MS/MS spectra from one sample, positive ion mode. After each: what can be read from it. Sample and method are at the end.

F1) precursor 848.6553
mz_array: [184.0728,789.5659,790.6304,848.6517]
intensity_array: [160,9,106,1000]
assignment: ["C5H15NO4P+",null,"C48H87O6P+•","C50H91NO7P+ (precursor)"]
ID: Ion formula probably C50H91NO7P+. Confidence 0.65. Elutes at 7.7 min.

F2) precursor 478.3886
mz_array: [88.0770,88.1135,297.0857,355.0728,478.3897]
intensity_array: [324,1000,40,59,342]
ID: Ion formula probably C29H52NO4+. A better scan would help confirm this. Elutes at 7.8 min.

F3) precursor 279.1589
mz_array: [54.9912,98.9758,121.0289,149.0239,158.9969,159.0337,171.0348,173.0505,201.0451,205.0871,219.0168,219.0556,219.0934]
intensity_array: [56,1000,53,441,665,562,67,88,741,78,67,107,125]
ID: Likely calcium adduct ion: CaC10H27N2O4+. Confidence 0.73. Elutes at 8.0 min.

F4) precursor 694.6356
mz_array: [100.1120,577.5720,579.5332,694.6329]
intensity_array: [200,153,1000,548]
assignment: ["C6H14N+","C42H73+","C37H71O4+","C43H84NO5+ (precursor)"]
ID: Ion formula probably C43H84NO5+. Confidence 0.70. Elutes at 7.9 min.

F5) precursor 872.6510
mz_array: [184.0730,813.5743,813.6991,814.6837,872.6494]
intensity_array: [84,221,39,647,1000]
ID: Composition C50H92NNaO7P+; not identified further. Elutes at 7.8 min.

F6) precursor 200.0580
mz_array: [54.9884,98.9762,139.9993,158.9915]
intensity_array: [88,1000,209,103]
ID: Likely calcium adduct ion: CaC7H14NO3+. Confidence 0.58. Elutes at 7.9 min.

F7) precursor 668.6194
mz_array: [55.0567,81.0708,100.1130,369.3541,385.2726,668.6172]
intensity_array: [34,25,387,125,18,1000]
assignment: [null,"C6H9+","C6H14N+",null,null,"C41H82NO5+ (precursor)"]
ID: Ion formula probably C41H82NO5+. Confidence 0.90. Elutes at 7.9 min.
Candidates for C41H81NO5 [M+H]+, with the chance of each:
  CCCCC(CC)C(=O)OCCCCCCCCCC(CCCCCCCCCOC(=O)C(CC)CCCC)OCCCCN(C)C: 11%
  CCCCC(CC)CC(=O)OCCCCCCC(O)(CCCCCCOC(=O)CC(CCC)CCC)CCCCN(CCC)CCC: 3%
  other: 86%

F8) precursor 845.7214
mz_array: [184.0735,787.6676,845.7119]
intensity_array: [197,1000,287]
assignment: ["C9H12O4+•","C46H91O9+ loss of C2H6N2","C48H97N2O9+ (precursor)"]
ID: Ion formula probably C48H97N2O9+. This ion alone may not settle the call. Confidence 0.75. Elutes at 7.7 min.

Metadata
Organism or sample type: Homo sapiens
Treatment: rest
Material: plasma
Clinical group: scleroderma with PAH
Method: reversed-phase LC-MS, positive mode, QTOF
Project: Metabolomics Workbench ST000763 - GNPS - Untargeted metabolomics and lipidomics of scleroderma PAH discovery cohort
